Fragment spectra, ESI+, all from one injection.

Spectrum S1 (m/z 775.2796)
(85.0289 5) (C4H5O2+)
(115.0544 6) (C9H7+)
(117.0700 9) (C9H9+)
(123.0441 8) (C7H7O2+)
(137.0596 8) (C8H9O2+)
(145.0646 15) (C10H9O+)
(147.0439 6) (C9H7O2+)
(167.0702 100) (C9H11O3+)
(173.0596 22) (C11H9O2+)
(181.0493 60) (C9H9O4+)
(205.0856 7) (C12H13O3+)
(233.0804 6) (C13H13O4+)
(235.0962 6) (C13H15O4+)
(357.1329 7) (C20H21O6+)
(385.1276 28) (C21H21O7+)
(417.1541 17) (C22H25O8+)
(613.2278 16) (C32H37O12+)
(775.2798 30) (precursor)
Annotation: Likely formula C38H46O17 ([M+H]+, ion C38H47O17+). Confidence 0.81. Energy setting: 27.5.

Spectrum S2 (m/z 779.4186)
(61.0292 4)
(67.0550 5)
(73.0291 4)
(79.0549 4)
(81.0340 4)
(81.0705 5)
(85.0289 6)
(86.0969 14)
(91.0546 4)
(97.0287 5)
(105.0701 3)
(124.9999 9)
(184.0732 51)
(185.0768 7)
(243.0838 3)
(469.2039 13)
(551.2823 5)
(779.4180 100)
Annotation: Low-mass fragments fit 105.0701 C8H9+, 97.0287 C5H5O2+, 91.0546 C7H7+, 86.0969 C5H12N+, 85.0289 C4H5O2+, 81.0705 C6H9+, 81.0340 C5H5O+, 79.0549 C6H7+, 73.0291 C3H5O2+, 61.0292 C2H5O2+. Energy setting: 27.5.

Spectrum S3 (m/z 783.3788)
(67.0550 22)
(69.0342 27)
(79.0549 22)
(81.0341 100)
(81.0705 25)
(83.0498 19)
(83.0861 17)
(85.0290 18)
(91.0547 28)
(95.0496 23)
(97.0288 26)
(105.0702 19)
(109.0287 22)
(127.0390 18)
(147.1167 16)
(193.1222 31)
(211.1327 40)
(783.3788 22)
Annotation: Low-mass fragments fit 147.1167 C11H15+, 127.0390 C6H7O3+, 109.0287 C6H5O2+, 105.0702 C8H9+, 97.0288 C5H5O2+, 95.0496 C6H7O+, 91.0547 C7H7+, 85.0290 C4H5O2+, 83.0861 C6H11+, 83.0498 C5H7O+, 81.0705 C6H9+, 81.0341 C5H5O+, 79.0549 C6H7+, 69.0342 C4H5O+, 67.0550 C5H7+. Possible markers: 91.0547 (benzyl or tropylium). Energy setting: 27.5.

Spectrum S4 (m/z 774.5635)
(60.0816 6) (C3H10N+)
(86.0970 31) (C5H12N+)
(124.9999 19) (C2H6O4P+)
(184.0733 100) (C5H15NO4P+)
(756.5531 6) (C42H79NO8P+ loss of H2O)
Annotation: Likely formula C42H80NO9P ([M+H]+, ion C42H81NO9P+). Likely class: Glycerophospholipids. Confidence 0.88. Energy setting: 27.5.

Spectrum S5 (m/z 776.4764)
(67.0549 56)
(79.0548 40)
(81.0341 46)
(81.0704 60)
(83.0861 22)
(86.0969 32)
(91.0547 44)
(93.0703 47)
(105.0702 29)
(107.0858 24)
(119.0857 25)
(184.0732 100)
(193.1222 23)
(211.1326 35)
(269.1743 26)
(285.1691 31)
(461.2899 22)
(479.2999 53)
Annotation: Low-mass fragments fit 119.0857 C9H11+, 107.0858 C8H11+, 105.0702 C8H9+, 93.0703 C7H9+, 91.0547 C7H7+, 86.0969 C5H12N+, 83.0861 C6H11+, 81.0704 C6H9+, 81.0341 C5H5O+, 79.0548 C6H7+, 67.0549 C5H7+. Possible markers: 91.0547 (benzyl or tropylium). Energy setting: 27.5.

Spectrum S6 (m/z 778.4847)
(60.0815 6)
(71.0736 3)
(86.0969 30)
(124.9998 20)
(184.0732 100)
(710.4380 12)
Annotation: Low-mass fragments fit 86.0969 C5H12N+, 60.0815 C3H10N+. Energy setting: 27.5.

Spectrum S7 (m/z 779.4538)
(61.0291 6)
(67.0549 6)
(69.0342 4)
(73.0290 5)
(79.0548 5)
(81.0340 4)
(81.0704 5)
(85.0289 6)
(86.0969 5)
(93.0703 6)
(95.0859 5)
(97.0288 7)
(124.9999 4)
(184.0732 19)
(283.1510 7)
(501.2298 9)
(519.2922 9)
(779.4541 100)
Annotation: Low-mass fragments fit 97.0288 C5H5O2+, 95.0859 C7H11+, 93.0703 C7H9+, 86.0969 C5H12N+, 85.0289 C4H5O2+, 81.0704 C6H9+, 81.0340 C5H5O+, 79.0548 C6H7+, 73.0290 C3H5O2+, 69.0342 C4H5O+, 67.0549 C5H7+, 61.0291 C2H5O2+. Energy setting: 27.5.

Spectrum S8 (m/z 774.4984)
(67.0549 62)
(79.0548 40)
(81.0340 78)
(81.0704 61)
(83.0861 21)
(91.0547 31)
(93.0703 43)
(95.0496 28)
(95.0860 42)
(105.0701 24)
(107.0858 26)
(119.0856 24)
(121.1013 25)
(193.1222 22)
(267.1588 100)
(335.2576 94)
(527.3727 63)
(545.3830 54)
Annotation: Low-mass fragments fit 121.1013 C9H13+, 119.0856 C9H11+, 107.0858 C8H11+, 105.0701 C8H9+, 95.0860 C7H11+, 95.0496 C6H7O+, 93.0703 C7H9+, 91.0547 C7H7+, 83.0861 C6H11+, 81.0704 C6H9+, 81.0340 C5H5O+, 79.0548 C6H7+, 67.0549 C5H7+. Possible markers: 91.0547 (benzyl or tropylium). Energy setting: 27.5.

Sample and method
Species named by the depositors: Hypericum longistylum
MS platform: Q Exactive
Title: Reference metabolome of Hypericum longistylum, several tissues, redundant spectra removed
